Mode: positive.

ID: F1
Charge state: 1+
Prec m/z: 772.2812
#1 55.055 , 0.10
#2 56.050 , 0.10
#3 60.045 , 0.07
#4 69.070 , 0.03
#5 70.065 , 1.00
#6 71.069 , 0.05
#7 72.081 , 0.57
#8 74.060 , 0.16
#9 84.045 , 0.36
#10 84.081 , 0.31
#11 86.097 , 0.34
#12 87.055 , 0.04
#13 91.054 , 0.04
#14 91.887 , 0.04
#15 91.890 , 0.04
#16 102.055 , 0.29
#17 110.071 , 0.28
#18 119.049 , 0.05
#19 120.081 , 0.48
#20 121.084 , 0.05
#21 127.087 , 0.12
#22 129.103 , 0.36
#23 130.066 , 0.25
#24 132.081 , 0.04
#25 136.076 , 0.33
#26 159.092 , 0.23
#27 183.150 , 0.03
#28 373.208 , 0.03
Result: By mass alone: 159.092 C10H11N2+, 136.076 C8H10NO+, 130.066 C9H8N+, 129.103 C6H13N2O+, 127.087 C6H11N2O+, 120.081 C8H10N+, 110.071 C5H8N3+, 102.055 C4H8NO2+, 86.097 C5H12N+, 84.081 C5H10N+, 84.045 C4H6NO+, 74.060 C3H8NO+, 72.081 C4H10N+, 70.065 C4H8N+, 60.045 C2H6NO+, 56.050 C3H6N+, 55.055 C4H7+. Often a marker: 159.092 (tryptophan immonium), 136.076 (tyrosine immonium), 130.066 (indole methylene); isomers are possible. Retention 3.6 min.

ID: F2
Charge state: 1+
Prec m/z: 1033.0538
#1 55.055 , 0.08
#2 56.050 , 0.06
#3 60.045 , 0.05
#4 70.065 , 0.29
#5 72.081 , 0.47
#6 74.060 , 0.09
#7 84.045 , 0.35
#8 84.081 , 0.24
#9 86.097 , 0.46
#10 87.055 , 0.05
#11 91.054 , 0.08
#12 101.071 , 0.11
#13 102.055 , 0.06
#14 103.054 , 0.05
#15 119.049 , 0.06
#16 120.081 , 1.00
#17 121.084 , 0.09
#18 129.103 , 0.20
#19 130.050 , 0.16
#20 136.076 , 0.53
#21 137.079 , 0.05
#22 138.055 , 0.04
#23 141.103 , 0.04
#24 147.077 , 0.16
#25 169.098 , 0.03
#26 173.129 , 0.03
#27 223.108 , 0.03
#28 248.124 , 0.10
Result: By mass alone: 147.077 C5H11N2O3+, 136.076 C8H10NO+, 130.050 C5H8NO3+, 129.103 C6H13N2O+, 120.081 C8H10N+, 103.054 C8H7+, 102.055 C4H8NO2+, 101.071 C4H9N2O+, 91.054 C7H7+, 86.097 C5H12N+, 84.081 C5H10N+, 84.045 C4H6NO+, 74.060 C3H8NO+, 72.081 C4H10N+, 70.065 C4H8N+, 56.050 C3H6N+. Often a marker: 136.076 (tyrosine immonium), 120.081 (phenylalanine immonium), 86.097 (leucine or isoleucine immonium); isomers are possible. Retention 4.5 min.

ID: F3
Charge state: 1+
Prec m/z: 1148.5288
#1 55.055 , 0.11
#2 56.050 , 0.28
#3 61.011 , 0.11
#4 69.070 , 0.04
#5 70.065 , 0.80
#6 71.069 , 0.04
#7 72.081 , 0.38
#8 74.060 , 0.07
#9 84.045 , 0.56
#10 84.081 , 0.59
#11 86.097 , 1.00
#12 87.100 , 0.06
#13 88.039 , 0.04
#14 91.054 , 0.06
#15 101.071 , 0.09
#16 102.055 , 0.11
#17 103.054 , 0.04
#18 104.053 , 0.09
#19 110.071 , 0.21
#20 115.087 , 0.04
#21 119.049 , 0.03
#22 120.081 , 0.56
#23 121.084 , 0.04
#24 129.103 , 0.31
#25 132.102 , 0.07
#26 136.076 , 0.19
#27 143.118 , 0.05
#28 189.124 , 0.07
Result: By mass alone: 143.118 C7H15N2O+, 136.076 C8H10NO+, 132.102 C6H14NO2+, 129.103 C6H13N2O+, 120.081 C8H10N+, 110.071 C5H8N3+, 102.055 C4H8NO2+, 101.071 C4H9N2O+, 91.054 C7H7+, 86.097 C5H12N+, 84.081 C5H10N+, 84.045 C4H6NO+, 74.060 C3H8NO+, 72.081 C4H10N+, 70.065 C4H8N+, 56.050 C3H6N+, 55.055 C4H7+. Often a marker: 136.076 (tyrosine immonium), 120.081 (phenylalanine immonium), 110.071 (histidine immonium); isomers are possible. Retention 3.7 min.

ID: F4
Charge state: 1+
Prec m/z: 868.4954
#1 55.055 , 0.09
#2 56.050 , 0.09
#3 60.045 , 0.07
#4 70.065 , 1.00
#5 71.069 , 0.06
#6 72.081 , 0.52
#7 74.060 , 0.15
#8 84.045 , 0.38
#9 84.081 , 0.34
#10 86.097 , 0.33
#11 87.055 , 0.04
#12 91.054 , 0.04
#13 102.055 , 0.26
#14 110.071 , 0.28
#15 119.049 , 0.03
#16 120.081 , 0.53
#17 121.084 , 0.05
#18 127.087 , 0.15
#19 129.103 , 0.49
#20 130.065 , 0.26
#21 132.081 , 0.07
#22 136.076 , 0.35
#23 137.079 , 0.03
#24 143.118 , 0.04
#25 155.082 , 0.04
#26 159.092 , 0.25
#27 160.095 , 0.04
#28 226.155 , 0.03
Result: By mass alone: 159.092 C10H11N2+, 136.076 C8H10NO+, 132.081 C9H10N+, 130.065 C9H8N+, 129.103 C6H13N2O+, 127.087 C6H11N2O+, 120.081 C8H10N+, 110.071 C5H8N3+, 102.055 C4H8NO2+, 86.097 C5H12N+, 84.081 C5H10N+, 84.045 C4H6NO+, 74.060 C3H8NO+, 72.081 C4H10N+, 70.065 C4H8N+, 60.045 C2H6NO+, 56.050 C3H6N+, 55.055 C4H7+. Often a marker: 159.092 (tryptophan immonium), 136.076 (tyrosine immonium), 130.065 (indole methylene); isomers are possible. Retention 3.8 min.

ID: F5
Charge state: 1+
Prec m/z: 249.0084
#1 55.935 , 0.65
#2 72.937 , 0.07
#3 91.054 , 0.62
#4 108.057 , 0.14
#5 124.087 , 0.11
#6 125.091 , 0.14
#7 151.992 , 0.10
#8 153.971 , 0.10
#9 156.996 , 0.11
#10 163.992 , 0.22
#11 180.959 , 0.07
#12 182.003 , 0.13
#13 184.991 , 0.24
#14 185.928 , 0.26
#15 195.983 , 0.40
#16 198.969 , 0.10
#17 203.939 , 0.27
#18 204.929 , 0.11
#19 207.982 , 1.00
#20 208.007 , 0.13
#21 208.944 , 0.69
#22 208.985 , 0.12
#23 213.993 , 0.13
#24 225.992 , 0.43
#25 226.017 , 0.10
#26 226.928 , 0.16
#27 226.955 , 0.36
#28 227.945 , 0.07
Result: Likely iron adduct ion: FeC7H14N2O2Cl+. Retention 3.5 min.

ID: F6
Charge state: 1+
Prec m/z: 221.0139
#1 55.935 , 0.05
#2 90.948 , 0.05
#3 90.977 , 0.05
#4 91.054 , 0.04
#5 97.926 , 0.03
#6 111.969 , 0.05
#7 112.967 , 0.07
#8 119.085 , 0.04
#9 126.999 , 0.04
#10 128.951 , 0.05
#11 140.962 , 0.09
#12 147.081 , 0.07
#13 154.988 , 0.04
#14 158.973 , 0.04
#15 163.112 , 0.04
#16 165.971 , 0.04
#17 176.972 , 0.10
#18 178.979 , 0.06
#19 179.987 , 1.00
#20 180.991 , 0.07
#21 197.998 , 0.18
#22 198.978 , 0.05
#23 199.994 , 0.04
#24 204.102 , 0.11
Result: Likely inorganic or metal-containing ion. Retention 3.6 min.

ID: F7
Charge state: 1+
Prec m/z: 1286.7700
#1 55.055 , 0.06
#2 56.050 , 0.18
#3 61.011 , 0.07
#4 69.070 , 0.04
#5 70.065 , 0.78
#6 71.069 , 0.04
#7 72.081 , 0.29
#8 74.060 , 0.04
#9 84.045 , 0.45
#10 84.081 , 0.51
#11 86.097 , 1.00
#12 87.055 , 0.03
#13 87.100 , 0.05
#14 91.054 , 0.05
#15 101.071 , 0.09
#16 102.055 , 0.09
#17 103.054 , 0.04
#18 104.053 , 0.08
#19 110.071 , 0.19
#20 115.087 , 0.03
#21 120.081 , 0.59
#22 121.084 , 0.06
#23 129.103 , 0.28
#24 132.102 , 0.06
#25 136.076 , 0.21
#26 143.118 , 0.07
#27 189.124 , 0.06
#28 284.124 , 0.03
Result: By mass alone: 143.118 C7H15N2O+, 136.076 C8H10NO+, 132.102 C6H14NO2+, 129.103 C6H13N2O+, 120.081 C8H10N+, 110.071 C5H8N3+, 102.055 C4H8NO2+, 101.071 C4H9N2O+, 91.054 C7H7+, 86.097 C5H12N+, 84.081 C5H10N+, 84.045 C4H6NO+, 72.081 C4H10N+, 70.065 C4H8N+, 56.050 C3H6N+, 55.055 C4H7+. Often a marker: 136.076 (tyrosine immonium), 120.081 (phenylalanine immonium), 110.071 (histidine immonium); isomers are possible. Retention 3.8 min.

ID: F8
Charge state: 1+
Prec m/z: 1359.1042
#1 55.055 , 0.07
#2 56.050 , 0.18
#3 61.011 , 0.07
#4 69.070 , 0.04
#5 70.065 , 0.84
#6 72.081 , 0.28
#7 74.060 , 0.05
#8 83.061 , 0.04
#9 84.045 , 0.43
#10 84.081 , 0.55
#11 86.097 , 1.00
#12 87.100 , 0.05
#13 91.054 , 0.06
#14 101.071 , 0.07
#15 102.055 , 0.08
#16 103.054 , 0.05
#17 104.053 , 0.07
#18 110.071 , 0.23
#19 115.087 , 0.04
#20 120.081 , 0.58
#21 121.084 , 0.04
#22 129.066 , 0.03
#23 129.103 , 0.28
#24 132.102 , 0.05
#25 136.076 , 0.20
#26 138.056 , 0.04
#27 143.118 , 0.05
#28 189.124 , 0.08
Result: By mass alone: 136.076 C8H10NO+, 129.103 C6H13N2O+, 120.081 C8H10N+, 110.071 C5H8N3+, 103.054 C8H7+, 102.055 C4H8NO2+, 101.071 C4H9N2O+, 91.054 C7H7+, 86.097 C5H12N+, 84.081 C5H10N+, 84.045 C4H6NO+, 72.081 C4H10N+, 70.065 C4H8N+, 56.050 C3H6N+, 55.055 C4H7+. Often a marker: 136.076 (tyrosine immonium), 120.081 (phenylalanine immonium), 110.071 (histidine immonium); isomers are possible. Retention 4.0 min.

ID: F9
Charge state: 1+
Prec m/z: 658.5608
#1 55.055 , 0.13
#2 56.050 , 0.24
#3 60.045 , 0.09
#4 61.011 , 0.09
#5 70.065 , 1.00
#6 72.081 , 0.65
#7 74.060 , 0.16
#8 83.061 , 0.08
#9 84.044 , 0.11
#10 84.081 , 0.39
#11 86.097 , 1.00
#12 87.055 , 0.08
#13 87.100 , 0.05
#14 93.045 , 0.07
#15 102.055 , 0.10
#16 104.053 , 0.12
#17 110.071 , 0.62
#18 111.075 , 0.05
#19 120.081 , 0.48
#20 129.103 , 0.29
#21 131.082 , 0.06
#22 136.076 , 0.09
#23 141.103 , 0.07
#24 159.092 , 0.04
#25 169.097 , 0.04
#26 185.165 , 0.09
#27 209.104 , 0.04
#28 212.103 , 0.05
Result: By mass alone: 141.103 C7H13N2O+, 136.076 C8H10NO+, 131.082 C5H11N2O2+, 129.103 C6H13N2O+, 120.081 C8H10N+, 110.071 C5H8N3+, 102.055 C4H8NO2+, 93.045 C5H5N2+, 87.055 C3H7N2O+, 86.097 C5H12N+, 84.081 C5H10N+, 84.044 C4H6NO+, 83.061 C4H7N2+, 74.060 C3H8NO+, 72.081 C4H10N+, 70.065 C4H8N+, 60.045 C2H6NO+, 56.050 C3H6N+, 55.055 C4H7+. Often a marker: 120.081 (phenylalanine immonium), 110.071 (histidine immonium), 86.097 (leucine or isoleucine immonium); isomers are possible. Retention 3.9 min.

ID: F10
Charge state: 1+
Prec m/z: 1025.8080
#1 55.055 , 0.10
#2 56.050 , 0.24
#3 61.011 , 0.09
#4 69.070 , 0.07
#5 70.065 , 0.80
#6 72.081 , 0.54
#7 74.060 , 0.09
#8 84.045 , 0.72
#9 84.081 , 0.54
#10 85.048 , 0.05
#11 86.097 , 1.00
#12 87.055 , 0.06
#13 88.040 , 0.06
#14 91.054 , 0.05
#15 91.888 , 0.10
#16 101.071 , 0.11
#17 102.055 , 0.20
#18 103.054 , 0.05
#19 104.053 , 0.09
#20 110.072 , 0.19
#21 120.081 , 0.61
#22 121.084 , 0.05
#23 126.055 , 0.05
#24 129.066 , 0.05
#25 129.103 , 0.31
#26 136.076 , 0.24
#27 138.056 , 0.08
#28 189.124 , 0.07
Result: By mass alone: 138.056 C7H8NO2+, 136.076 C8H10NO+, 129.103 C6H13N2O+, 126.055 C6H8NO2+, 120.081 C8H10N+, 110.072 C5H8N3+, 102.055 C4H8NO2+, 101.071 C4H9N2O+, 91.054 C7H7+, 88.040 C3H6NO2+, 87.055 C3H7N2O+, 86.097 C5H12N+, 84.081 C5H10N+, 84.045 C4H6NO+, 74.060 C3H8NO+, 72.081 C4H10N+, 70.065 C4H8N+, 69.070 C5H9+, 56.050 C3H6N+, 55.055 C4H7+. Often a marker: 136.076 (tyrosine immonium), 120.081 (phenylalanine immonium), 110.072 (histidine immonium); isomers are possible. Retention 4.0 min.

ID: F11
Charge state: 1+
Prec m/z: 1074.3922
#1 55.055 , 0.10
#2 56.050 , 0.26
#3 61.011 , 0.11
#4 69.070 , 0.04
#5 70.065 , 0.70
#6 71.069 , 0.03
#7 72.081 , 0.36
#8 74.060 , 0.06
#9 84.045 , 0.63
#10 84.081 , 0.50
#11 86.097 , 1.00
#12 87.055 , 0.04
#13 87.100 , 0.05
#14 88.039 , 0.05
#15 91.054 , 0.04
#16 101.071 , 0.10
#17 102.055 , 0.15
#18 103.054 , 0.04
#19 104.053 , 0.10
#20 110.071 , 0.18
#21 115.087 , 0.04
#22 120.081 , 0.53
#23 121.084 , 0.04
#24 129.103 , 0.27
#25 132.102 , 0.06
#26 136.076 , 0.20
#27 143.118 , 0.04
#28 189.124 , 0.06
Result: By mass alone: 136.076 C8H10NO+, 132.102 C6H14NO2+, 129.103 C6H13N2O+, 120.081 C8H10N+, 110.071 C5H8N3+, 102.055 C4H8NO2+, 101.071 C4H9N2O+, 88.039 C3H6NO2+, 86.097 C5H12N+, 84.081 C5H10N+, 84.045 C4H6NO+, 74.060 C3H8NO+, 72.081 C4H10N+, 70.065 C4H8N+, 56.050 C3H6N+, 55.055 C4H7+. Often a marker: 136.076 (tyrosine immonium), 120.081 (phenylalanine immonium), 110.071 (histidine immonium); isomers are possible. Retention 3.7 min.

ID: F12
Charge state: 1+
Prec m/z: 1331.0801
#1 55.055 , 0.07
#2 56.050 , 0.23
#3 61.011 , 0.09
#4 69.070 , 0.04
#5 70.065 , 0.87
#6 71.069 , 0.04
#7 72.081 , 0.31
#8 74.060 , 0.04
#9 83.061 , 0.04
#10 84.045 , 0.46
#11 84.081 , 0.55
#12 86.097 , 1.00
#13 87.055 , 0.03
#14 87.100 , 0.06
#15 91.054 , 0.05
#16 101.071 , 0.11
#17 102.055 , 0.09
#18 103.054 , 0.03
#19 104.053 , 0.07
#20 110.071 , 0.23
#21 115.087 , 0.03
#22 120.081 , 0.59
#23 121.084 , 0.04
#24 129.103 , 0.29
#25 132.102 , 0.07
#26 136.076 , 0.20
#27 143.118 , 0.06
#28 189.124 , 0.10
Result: By mass alone: 143.118 C7H15N2O+, 136.076 C8H10NO+, 132.102 C6H14NO2+, 129.103 C6H13N2O+, 120.081 C8H10N+, 110.071 C5H8N3+, 102.055 C4H8NO2+, 101.071 C4H9N2O+, 91.054 C7H7+, 86.097 C5H12N+, 84.081 C5H10N+, 84.045 C4H6NO+, 72.081 C4H10N+, 70.065 C4H8N+, 56.050 C3H6N+, 55.055 C4H7+. Often a marker: 136.076 (tyrosine immonium), 120.081 (phenylalanine immonium), 110.071 (histidine immonium); isomers are possible. Retention 3.7 min.

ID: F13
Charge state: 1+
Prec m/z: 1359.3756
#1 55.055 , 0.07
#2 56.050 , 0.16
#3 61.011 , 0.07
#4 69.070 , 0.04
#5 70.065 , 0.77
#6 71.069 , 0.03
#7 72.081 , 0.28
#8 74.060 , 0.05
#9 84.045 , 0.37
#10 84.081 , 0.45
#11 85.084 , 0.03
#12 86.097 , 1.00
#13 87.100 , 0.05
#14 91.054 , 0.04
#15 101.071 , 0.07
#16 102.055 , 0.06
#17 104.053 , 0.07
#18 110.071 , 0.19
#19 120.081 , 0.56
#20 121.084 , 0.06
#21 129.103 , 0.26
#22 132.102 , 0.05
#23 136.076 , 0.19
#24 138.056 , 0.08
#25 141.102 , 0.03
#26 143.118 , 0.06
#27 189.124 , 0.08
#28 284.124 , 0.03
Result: By mass alone: 143.118 C7H15N2O+, 138.056 C7H8NO2+, 136.076 C8H10NO+, 132.102 C6H14NO2+, 129.103 C6H13N2O+, 120.081 C8H10N+, 110.071 C5H8N3+, 102.055 C4H8NO2+, 101.071 C4H9N2O+, 86.097 C5H12N+, 84.081 C5H10N+, 84.045 C4H6NO+, 72.081 C4H10N+, 70.065 C4H8N+, 56.050 C3H6N+, 55.055 C4H7+. Often a marker: 136.076 (tyrosine immonium), 120.081 (phenylalanine immonium), 110.071 (histidine immonium); isomers are possible. Retention 4.3 min.

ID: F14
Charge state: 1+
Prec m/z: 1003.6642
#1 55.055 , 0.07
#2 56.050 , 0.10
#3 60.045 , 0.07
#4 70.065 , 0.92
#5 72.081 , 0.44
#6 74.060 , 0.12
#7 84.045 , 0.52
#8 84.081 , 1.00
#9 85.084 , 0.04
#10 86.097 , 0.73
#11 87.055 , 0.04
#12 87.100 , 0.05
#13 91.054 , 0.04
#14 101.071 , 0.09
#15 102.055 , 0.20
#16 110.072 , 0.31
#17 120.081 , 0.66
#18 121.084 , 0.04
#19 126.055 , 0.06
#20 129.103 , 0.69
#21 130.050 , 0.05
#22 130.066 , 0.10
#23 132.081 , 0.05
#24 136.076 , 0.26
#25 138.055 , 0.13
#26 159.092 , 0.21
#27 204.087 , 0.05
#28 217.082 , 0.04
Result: By mass alone: 159.092 C10H11N2+, 138.055 C7H8NO2+, 136.076 C8H10NO+, 132.081 C9H10N+, 130.066 C9H8N+, 130.050 C5H8NO3+, 129.103 C6H13N2O+, 126.055 C6H8NO2+, 120.081 C8H10N+, 110.072 C5H8N3+, 102.055 C4H8NO2+, 101.071 C4H9N2O+, 86.097 C5H12N+, 84.081 C5H10N+, 84.045 C4H6NO+, 74.060 C3H8NO+, 72.081 C4H10N+, 70.065 C4H8N+, 60.045 C2H6NO+, 56.050 C3H6N+, 55.055 C4H7+. Often a marker: 159.092 (tryptophan immonium), 136.076 (tyrosine immonium), 120.081 (phenylalanine immonium); isomers are possible. Retention 4.4 min.

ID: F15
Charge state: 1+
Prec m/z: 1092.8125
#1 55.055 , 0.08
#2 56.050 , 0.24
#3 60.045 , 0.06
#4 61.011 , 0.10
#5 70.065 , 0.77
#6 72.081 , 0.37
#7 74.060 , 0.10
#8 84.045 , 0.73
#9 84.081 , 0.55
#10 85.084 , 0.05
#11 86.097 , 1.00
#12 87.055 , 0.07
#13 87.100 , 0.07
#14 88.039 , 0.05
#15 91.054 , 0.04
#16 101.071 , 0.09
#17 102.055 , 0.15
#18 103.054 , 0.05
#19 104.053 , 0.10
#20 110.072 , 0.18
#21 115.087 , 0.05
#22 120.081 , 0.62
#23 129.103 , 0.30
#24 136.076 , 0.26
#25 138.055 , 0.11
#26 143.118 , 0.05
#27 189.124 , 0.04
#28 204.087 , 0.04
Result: By mass alone: 143.118 C7H15N2O+, 138.055 C7H8NO2+, 136.076 C8H10NO+, 129.103 C6H13N2O+, 120.081 C8H10N+, 115.087 C5H11N2O+, 110.072 C5H8N3+, 103.054 C8H7+, 102.055 C4H8NO2+, 101.071 C4H9N2O+, 87.055 C3H7N2O+, 86.097 C5H12N+, 84.081 C5H10N+, 84.045 C4H6NO+, 74.060 C3H8NO+, 72.081 C4H10N+, 70.065 C4H8N+, 60.045 C2H6NO+, 56.050 C3H6N+, 55.055 C4H7+. Often a marker: 136.076 (tyrosine immonium), 120.081 (phenylalanine immonium), 110.072 (histidine immonium); isomers are possible. Retention 4.2 min.

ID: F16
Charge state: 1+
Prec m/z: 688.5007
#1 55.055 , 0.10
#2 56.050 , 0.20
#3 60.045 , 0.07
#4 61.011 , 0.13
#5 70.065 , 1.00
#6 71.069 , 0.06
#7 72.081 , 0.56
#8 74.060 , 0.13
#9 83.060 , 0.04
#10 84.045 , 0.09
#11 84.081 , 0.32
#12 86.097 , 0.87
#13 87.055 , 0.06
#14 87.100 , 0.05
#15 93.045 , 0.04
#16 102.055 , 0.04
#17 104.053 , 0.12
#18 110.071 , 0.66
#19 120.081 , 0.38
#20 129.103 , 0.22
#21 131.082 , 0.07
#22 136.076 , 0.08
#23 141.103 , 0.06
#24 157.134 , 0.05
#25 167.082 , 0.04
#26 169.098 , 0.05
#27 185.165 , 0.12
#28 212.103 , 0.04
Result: By mass alone: 157.134 C8H17N2O+, 141.103 C7H13N2O+, 136.076 C8H10NO+, 131.082 C5H11N2O2+, 129.103 C6H13N2O+, 120.081 C8H10N+, 110.071 C5H8N3+, 87.055 C3H7N2O+, 86.097 C5H12N+, 84.081 C5H10N+, 84.045 C4H6NO+, 74.060 C3H8NO+, 72.081 C4H10N+, 70.065 C4H8N+, 60.045 C2H6NO+, 56.050 C3H6N+, 55.055 C4H7+. Often a marker: 120.081 (phenylalanine immonium), 110.071 (histidine immonium), 86.097 (leucine or isoleucine immonium); isomers are possible. Retention 3.9 min.

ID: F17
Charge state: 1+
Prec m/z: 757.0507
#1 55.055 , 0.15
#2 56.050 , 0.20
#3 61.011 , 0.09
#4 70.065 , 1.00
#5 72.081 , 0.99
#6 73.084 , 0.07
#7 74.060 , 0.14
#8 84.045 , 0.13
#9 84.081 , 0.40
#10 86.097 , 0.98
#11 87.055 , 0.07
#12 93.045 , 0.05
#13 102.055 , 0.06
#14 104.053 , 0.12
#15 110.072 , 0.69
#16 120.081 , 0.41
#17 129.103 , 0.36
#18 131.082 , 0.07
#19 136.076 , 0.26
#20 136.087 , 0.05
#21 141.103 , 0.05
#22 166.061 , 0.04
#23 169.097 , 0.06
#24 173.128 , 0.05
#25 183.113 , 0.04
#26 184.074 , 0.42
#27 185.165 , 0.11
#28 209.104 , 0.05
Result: By mass alone: 169.097 C8H13N2O2+, 141.103 C7H13N2O+, 136.076 C8H10NO+, 131.082 C5H11N2O2+, 129.103 C6H13N2O+, 120.081 C8H10N+, 110.072 C5H8N3+, 102.055 C4H8NO2+, 87.055 C3H7N2O+, 86.097 C5H12N+, 84.081 C5H10N+, 84.045 C4H6NO+, 74.060 C3H8NO+, 72.081 C4H10N+, 70.065 C4H8N+, 56.050 C3H6N+, 55.055 C4H7+. Often a marker: 136.076 (tyrosine immonium), 120.081 (phenylalanine immonium), 110.072 (histidine immonium); isomers are possible. Retention 4.0 min.

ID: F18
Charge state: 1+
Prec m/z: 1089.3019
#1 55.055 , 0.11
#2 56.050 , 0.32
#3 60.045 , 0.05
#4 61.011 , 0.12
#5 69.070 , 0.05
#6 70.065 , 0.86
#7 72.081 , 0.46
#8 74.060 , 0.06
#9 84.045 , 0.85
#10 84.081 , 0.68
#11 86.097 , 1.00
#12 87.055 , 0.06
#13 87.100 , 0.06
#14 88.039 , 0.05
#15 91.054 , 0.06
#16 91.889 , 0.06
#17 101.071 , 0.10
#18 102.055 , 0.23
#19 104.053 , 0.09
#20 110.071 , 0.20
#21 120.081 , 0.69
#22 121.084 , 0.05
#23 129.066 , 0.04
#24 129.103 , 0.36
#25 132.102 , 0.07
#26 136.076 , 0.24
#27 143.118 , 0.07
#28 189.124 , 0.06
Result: By mass alone: 143.118 C7H15N2O+, 136.076 C8H10NO+, 132.102 C6H14NO2+, 129.103 C6H13N2O+, 120.081 C8H10N+, 110.071 C5H8N3+, 102.055 C4H8NO2+, 101.071 C4H9N2O+, 91.054 C7H7+, 87.055 C3H7N2O+, 86.097 C5H12N+, 84.081 C5H10N+, 84.045 C4H6NO+, 74.060 C3H8NO+, 72.081 C4H10N+, 70.065 C4H8N+, 56.050 C3H6N+, 55.055 C4H7+. Often a marker: 136.076 (tyrosine immonium), 120.081 (phenylalanine immonium), 110.071 (histidine immonium); isomers are possible. Retention 3.7 min.

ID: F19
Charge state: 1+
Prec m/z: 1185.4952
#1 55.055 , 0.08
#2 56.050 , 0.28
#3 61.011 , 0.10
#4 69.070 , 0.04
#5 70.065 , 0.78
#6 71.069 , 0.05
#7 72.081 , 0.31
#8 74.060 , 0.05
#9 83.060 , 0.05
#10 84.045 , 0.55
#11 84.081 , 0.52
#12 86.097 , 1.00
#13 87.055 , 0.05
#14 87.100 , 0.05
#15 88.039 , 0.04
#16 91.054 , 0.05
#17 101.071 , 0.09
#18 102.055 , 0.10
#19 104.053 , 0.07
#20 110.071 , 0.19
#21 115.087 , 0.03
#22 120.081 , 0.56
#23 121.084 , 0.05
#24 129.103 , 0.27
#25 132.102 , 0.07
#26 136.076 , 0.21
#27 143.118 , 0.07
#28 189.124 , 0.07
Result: By mass alone: 143.118 C7H15N2O+, 136.076 C8H10NO+, 132.102 C6H14NO2+, 129.103 C6H13N2O+, 120.081 C8H10N+, 110.071 C5H8N3+, 102.055 C4H8NO2+, 101.071 C4H9N2O+, 86.097 C5H12N+, 84.081 C5H10N+, 84.045 C4H6NO+, 74.060 C3H8NO+, 72.081 C4H10N+, 70.065 C4H8N+, 56.050 C3H6N+, 55.055 C4H7+. Often a marker: 136.076 (tyrosine immonium), 120.081 (phenylalanine immonium), 110.071 (histidine immonium); isomers are possible. Retention 3.7 min.

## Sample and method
Species: Homo sapiens
Mass spectrometer: Q Exactive
Study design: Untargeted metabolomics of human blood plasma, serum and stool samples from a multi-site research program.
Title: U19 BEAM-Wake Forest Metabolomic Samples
